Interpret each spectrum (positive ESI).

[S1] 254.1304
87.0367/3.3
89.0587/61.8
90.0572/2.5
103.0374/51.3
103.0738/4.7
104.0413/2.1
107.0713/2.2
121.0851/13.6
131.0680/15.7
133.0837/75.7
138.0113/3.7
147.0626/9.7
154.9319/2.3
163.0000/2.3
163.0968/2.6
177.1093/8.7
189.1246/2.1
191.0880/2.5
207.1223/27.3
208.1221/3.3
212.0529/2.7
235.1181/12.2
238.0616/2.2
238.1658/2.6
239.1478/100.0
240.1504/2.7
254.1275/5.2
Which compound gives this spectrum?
No confident formula. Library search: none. Eluted at 1.8 min.

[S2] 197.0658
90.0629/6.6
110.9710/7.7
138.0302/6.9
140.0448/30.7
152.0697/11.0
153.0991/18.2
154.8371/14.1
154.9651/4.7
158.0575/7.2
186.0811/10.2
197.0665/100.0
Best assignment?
Composition C7H9N4O3+; not identified further. This scan alone may not settle the call. Eluted at 1.4 min.

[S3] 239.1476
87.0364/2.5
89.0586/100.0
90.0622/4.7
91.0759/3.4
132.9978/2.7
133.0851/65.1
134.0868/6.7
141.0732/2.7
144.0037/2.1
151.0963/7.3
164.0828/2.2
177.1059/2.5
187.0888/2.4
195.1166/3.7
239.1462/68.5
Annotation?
[M+H]+ of C10H22O6, probably pentaethylene glycol, OCCOCCOCCOCCOCCO. Class: Organooxygen compounds. This scan alone may not settle the call. Eluted at 1.7 min.
Structure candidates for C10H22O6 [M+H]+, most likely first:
pentaethylene glycol, OCCOCCOCCOCCOCCO, p=0.86
something else, p=0.14

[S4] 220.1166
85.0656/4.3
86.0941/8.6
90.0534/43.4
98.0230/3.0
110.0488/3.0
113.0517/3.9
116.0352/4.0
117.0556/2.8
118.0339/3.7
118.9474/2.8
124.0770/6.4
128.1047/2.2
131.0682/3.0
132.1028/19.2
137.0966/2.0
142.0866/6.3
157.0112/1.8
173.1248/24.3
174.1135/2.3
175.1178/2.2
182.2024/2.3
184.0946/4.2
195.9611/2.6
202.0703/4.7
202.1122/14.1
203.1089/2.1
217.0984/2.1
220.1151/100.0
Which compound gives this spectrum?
Fragments: 184.0946 C9H14NO3+, 90.0534 C3H8NO2+. C9H18NO5+; most likely C9H17NO5 as [M+H]+. No structure assigned. Eluted at 0.8 min.

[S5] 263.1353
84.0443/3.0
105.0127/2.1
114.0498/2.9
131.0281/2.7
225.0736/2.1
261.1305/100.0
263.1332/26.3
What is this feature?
Tentative composition C12H20N2NaO3+. Another ion of the same compound would help confirm this. Eluted at 1.8 min.

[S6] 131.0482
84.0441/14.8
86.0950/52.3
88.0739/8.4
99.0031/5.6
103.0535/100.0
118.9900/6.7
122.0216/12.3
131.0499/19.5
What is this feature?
Losses from the precursor: CO to 103.0535. Small ions: 103.0535 C8H7+. No confident formula. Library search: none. Eluted at 0.7 min.

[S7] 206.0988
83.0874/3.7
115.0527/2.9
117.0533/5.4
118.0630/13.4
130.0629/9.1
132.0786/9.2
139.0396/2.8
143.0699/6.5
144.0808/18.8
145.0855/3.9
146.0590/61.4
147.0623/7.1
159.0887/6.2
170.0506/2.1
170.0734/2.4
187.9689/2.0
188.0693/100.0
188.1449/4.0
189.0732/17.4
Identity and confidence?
No confident formula. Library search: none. Eluted at 1.5 min.

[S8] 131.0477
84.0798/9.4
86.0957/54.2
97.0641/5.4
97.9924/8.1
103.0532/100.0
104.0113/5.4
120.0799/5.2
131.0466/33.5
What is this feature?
Losses from the precursor: CO to 103.0532. Small ions: 103.0532 C8H7+, 84.0798 C5H10N+. No confident formula. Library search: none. Eluted at 0.6 min.

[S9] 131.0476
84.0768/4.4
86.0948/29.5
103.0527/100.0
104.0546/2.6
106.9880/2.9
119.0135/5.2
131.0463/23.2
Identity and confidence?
Losses from the precursor: CO to 103.0527. Small ions: 103.0527 C8H7+. No confident formula. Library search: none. Eluted at 0.7 min.

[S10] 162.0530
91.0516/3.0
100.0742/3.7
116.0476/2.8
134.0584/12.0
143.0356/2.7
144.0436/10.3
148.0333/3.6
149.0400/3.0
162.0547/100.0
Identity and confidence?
Losses from the precursor: CO to 134.0584, CH2O2 to 116.0476. Small ions: 116.0476 C8H6N+. No confident formula. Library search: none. Eluted at 0.6 min.

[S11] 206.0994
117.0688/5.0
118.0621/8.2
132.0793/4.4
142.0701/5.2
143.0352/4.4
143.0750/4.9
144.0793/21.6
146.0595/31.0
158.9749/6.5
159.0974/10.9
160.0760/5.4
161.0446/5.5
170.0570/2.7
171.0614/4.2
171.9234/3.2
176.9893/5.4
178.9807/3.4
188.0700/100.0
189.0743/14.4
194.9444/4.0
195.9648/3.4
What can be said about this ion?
Small ions: 144.0793 C10H10N+, 117.0688 C9H9+. No confident formula. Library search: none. Eluted at 1.4 min.

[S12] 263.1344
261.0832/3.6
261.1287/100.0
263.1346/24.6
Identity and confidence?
Tentative composition C12H20N2NaO3+. Another ion of the same compound would help confirm this. Eluted at 1.8 min.

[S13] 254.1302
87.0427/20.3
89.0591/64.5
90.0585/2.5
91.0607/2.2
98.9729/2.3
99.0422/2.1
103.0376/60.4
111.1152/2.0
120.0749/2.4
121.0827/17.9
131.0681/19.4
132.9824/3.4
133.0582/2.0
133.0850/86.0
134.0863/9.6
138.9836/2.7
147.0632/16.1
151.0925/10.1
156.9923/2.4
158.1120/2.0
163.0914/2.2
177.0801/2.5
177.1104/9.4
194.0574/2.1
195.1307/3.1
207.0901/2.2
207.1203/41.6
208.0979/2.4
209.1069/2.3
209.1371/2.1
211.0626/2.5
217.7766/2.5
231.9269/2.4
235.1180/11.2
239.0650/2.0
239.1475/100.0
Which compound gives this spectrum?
No confident formula. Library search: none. Eluted at 1.8 min.

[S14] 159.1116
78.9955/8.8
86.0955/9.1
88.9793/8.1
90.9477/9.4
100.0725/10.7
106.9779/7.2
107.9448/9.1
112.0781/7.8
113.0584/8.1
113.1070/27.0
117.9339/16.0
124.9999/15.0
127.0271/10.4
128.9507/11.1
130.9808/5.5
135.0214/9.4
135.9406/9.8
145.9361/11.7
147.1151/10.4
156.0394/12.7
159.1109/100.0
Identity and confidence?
Composition C7H15N2O2+; not identified further. This scan alone may not settle the call. Eluted at 0.8 min.

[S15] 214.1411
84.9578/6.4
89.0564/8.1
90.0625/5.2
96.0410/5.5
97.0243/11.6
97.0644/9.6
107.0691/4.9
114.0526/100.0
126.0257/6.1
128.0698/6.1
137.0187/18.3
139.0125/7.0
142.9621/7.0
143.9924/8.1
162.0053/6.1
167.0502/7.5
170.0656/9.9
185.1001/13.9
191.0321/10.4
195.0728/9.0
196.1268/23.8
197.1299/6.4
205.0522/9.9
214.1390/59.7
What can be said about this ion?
Small ions: 128.0698 C6H10NO2+. No confident formula. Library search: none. Eluted at 1.0 min.

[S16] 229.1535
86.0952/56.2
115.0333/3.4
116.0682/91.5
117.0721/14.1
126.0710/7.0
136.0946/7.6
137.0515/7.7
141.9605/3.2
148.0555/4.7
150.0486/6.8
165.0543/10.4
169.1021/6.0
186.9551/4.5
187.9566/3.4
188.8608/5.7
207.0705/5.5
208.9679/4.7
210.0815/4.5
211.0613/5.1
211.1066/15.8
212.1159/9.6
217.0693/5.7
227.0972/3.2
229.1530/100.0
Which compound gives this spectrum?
Composition C11H21N2O3+; not identified further. This scan alone may not settle the call. Eluted at 1.8 min.

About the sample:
Organism or sample type: Homo sapiens
Mass spectrometer: maXis impact HD
Method: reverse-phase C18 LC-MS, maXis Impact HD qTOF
Extract: 90% ethanol-water
Material: stool (fecal swab)
Dataset: American Gut Phase 1 - Metabolomics
